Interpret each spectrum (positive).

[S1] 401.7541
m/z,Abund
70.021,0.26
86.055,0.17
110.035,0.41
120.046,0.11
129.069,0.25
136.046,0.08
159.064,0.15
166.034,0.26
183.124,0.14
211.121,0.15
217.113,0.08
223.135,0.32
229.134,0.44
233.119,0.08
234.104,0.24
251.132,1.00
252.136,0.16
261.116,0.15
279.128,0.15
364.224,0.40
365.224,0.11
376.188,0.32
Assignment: Formula: undetermined. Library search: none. Eluted at 3.5 min.

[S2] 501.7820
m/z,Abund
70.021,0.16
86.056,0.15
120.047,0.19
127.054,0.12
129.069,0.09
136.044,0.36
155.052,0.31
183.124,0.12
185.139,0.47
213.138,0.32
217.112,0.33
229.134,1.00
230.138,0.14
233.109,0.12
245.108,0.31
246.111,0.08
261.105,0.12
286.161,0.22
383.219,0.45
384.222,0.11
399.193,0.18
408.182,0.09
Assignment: By mass alone: 129.069 C10H9+, 127.054 C10H7+. Formula: undetermined. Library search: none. Eluted at 3.5 min.

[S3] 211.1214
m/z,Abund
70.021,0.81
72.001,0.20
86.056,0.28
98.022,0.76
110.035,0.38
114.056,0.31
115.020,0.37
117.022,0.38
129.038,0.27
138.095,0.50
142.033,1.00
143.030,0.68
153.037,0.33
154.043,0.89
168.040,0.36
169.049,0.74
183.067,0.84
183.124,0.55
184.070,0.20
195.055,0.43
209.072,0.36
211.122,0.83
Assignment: Formula: undetermined. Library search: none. Eluted at 3.8 min.

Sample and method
Species: Paenibacillus
Instrument: impact HD
Study design: Paenibacillus cultures were grown in nutrient broth or BHI medium supplemented with coffee extracts or other additives (S1, S2) at several doses. Cultures were sampled at 48 h and 96 h to see how additives change the metabolome.
Preparation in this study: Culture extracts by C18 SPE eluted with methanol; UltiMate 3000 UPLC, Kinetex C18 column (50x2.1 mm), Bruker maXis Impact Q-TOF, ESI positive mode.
Material: bacterial culture extract
Medium: BHI
Time: 96 h
Dataset: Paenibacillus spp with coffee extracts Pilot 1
Keywords: Paenibacillus, Coffee
